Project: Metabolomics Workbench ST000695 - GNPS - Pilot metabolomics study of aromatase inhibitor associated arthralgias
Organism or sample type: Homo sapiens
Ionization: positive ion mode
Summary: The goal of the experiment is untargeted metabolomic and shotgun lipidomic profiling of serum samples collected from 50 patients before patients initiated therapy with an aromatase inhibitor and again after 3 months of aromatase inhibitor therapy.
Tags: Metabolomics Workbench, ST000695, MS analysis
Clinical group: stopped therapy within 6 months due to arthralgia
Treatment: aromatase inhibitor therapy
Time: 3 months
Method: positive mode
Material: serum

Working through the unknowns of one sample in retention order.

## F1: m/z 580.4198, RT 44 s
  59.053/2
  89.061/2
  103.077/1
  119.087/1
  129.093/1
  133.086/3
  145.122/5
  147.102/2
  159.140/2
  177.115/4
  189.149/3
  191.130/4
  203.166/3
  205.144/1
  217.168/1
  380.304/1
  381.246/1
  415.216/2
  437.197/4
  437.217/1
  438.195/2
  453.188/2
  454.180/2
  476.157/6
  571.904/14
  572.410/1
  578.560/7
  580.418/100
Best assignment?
Fragments with one fitting formula: 89.061 C4H9O2+. Possible markers: 89.061 (polyethylene glycol unit). Formula: undetermined. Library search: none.

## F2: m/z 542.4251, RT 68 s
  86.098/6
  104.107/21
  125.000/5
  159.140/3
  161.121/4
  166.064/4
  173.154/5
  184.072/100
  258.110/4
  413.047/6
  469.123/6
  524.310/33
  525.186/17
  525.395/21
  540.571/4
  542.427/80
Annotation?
Fragments with one fitting formula: 104.107 C5H14NO+, 86.098 C5H12N+. Possible markers: 104.107 (choline). Formula: undetermined. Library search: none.

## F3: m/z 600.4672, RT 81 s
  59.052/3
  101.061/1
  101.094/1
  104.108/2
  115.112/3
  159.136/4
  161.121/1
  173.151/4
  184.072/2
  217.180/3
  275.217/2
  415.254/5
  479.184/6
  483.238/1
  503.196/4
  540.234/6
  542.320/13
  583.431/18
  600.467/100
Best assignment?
Fragments with one fitting formula: 104.108 C5H14NO+, 101.061 C5H9O2+. Formula: undetermined. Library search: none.

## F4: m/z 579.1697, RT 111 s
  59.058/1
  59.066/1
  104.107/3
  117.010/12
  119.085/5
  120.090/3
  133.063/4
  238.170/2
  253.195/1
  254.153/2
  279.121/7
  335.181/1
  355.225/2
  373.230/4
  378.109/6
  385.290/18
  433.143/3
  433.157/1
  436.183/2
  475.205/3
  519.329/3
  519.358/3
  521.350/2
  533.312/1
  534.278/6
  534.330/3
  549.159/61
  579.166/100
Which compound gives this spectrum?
Precursor loses CH2O to 549.159. Fragments with one fitting formula: 104.107 C5H14NO+. Formula: undetermined. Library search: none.

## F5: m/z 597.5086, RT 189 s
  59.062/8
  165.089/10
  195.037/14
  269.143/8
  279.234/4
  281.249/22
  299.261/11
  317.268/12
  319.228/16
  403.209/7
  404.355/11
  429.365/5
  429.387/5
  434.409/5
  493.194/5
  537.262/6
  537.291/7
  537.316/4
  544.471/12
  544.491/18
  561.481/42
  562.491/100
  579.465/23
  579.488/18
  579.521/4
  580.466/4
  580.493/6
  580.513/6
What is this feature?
Best ion formula, uncertain: C36H69O6+. This ion alone may not settle the call.

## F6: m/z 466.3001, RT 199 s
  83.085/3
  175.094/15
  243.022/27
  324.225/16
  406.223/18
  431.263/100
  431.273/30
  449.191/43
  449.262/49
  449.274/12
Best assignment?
Precursor loses NH3 to 449.274, H2O + NH3 to 431.263. Formula: undetermined. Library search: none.

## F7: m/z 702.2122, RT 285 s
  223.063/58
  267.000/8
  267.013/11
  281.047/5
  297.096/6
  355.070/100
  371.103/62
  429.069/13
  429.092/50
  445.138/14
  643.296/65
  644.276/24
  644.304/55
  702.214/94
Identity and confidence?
Likely siloxane background ion. This scan alone may not settle the call.

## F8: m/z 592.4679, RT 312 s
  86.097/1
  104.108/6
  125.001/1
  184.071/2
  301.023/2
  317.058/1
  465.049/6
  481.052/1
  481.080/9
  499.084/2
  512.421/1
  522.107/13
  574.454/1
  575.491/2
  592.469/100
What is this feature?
Fragments with one fitting formula: 104.108 C5H14NO+, 86.097 C5H12N+. Possible markers: 104.108 (choline). Formula: undetermined. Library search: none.

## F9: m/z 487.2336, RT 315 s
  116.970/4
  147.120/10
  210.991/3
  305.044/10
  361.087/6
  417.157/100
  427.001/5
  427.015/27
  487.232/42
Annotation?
Best ion formula, uncertain: C24H41O6P2+. This scan alone may not settle the call.
Assigned peaks: 417.157 C19H31O6P2+
Candidates for C24H40O6P2 [M+H]+, with the chance of each: CC(C)(C)COP1OCC2(CO1)COP(Oc1ccc(C(C)(C)C)cc1C(C)(C)C)OC2 (in silico): 0.13; something else: 0.87

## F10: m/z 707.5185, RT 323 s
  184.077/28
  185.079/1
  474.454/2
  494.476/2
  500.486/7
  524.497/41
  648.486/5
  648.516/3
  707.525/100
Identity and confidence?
Ranked ion formulas (unconfirmed): C40H71N2O8+ (95% of fragment height). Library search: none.

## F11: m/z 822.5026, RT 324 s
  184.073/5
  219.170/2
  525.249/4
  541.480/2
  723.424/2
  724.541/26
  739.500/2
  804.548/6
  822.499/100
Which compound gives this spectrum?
Best ion formula, uncertain: C48H69N3NaO7+. This ion alone may not settle the call.

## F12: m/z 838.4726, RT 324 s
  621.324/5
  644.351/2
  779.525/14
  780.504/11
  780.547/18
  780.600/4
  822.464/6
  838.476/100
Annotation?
Best ion formula, uncertain: C48H69KN3O7+. This ion alone may not settle the call.

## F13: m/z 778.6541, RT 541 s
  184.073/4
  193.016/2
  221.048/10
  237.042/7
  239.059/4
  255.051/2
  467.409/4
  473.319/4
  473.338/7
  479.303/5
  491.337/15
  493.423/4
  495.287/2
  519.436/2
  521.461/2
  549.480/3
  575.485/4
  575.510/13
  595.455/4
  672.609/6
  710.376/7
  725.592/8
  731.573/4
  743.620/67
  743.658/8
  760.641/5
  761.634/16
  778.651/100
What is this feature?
Precursor loses NH3 to 761.634, H2O + NH3 to 743.620. Formula: undetermined. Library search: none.

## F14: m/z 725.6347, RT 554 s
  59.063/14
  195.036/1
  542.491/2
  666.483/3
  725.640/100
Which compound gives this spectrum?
Best ion formula, uncertain: C43H85N2O6+. This ion alone may not settle the call.

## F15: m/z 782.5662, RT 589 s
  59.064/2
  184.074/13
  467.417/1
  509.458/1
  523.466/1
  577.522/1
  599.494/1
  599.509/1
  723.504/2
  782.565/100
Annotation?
Best ion formula, uncertain: C44H81NO8P+. Class: Glycerophospholipids.
Assigned peaks: 782.565 C44H81NO8P+ (precursor); 577.522 C37H69O4+; 509.458 C32H61O4+; 184.074 C5H15NO4P+
